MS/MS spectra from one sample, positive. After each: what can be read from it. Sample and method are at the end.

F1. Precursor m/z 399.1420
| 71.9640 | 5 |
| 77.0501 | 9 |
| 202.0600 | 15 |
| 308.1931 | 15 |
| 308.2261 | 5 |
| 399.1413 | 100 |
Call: Likely formula C20H24O7 ([M+Na]+, ion C20H24NaO7+). Observed at 2.8 min.

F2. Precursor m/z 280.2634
| 55.0550 | 7 | "C4H7+"
| 56.0504 | 6 | "C3H6N+"
| 67.0550 | 18 | "C5H7+"
| 69.0707 | 9 | "C5H9+"
| 69.9900 | 6 |
| 71.0290 | 5 |
| 79.0548 | 6 | "C6H7+"
| 81.0706 | 12 | "C6H9+"
| 83.0864 | 7 | "C6H11+"
| 91.0547 | 10 | "C7H7+"
| 92.9934 | 6 |
| 93.0702 | 9 | "C7H9+"
| 95.0861 | 21 | "C7H11+"
| 107.0863 | 8 | "C8H11+"
| 109.1014 | 7 | "C8H13+"
| 135.0804 | 9 | "C9H11O+"
| 262.2520 | 7 |
| 280.2633 | 100 | "C18H34NO+ (precursor)"
Call: A weak lead: SPB 18:2;O2, C18H35NO2, [M+H-H2O]+. Observed at 4.7 min.

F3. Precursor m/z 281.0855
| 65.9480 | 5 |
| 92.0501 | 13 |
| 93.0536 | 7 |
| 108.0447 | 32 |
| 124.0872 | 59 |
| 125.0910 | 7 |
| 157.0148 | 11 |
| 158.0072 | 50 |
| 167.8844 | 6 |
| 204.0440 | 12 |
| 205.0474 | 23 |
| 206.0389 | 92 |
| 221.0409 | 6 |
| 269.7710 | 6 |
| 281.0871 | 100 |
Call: Low-mass fragments fit 124.0872 C6H10N3+. Observed at 2.3 min.

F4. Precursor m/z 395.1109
| 50.0476 | 5 |
| 77.0319 | 11 |
| 121.0802 | 6 |
| 142.0831 | 6 |
| 187.0381 | 14 | "C9H8NaO3+"
| 200.0446 | 18 | "C10H9NaO3+•"
| 201.0530 | 25 | "C10H10NaO3+"
| 218.0556 | 15 | "C10H11NaO4+•"
| 308.1045 | 7 | "C19H16O4+•"
| 308.1383 | 17 |
| 395.1097 | 100 | "C20H20NaO7+ (precursor)"
Call: Likely formula C20H20O7 ([M+Na]+, ion C20H20NaO7+). Observed at 3.4 min.

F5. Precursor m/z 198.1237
| 60.0816 | 31 | "C3H10N+ protonated trimethylamine"
| 95.0608 | 100 | "C5H7N2+"
| 154.1339 | 61 | "C8H16N3+ (loss of CO2)"
| 198.1237 | 18 | "C9H16N3O2+ (precursor)"
Call: [M+H]+ of C9H15N3O2, probably Hercynine, C[N+](C)(C)C(Cc1cnc[nH]1)C(=O)[O-]. Likely class: Carboxylic acids and derivatives. Observed at 0.3 min.
Structure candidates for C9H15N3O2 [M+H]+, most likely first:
  0.71 Hercynine, C[N+](C)(C)C(Cc1cnc[nH]1)C(=O)[O-]
  0.29 none of these

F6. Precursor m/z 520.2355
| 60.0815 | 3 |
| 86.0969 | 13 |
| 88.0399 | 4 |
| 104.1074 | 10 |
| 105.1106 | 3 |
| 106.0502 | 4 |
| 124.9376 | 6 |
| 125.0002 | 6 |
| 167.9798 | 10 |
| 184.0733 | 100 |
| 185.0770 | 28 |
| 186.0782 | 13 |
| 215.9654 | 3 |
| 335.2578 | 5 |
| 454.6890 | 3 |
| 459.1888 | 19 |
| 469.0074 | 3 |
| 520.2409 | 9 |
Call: Low-mass fragments fit 104.1074 C5H14NO+, 86.0969 C5H12N+. Observed at 4.8 min.

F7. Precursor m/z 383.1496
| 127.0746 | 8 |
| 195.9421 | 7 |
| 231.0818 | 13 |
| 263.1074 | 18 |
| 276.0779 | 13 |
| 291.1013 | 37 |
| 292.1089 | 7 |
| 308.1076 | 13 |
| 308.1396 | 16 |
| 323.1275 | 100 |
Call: Likely formula C22H22O6 ([M+H]+, ion C22H23O6+). Observed at 3.5 min.

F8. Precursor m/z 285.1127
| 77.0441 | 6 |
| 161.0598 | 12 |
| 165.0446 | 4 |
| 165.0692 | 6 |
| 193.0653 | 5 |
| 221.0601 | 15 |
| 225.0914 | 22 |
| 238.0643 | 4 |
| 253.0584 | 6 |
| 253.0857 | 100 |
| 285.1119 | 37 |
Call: Composition C17H17O4+; not identified further. Observed at 3.1 min.

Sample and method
Species named by the depositors: Homo sapiens
MS platform: Q Exactive
Extract: methanol-water (1:1)
Method: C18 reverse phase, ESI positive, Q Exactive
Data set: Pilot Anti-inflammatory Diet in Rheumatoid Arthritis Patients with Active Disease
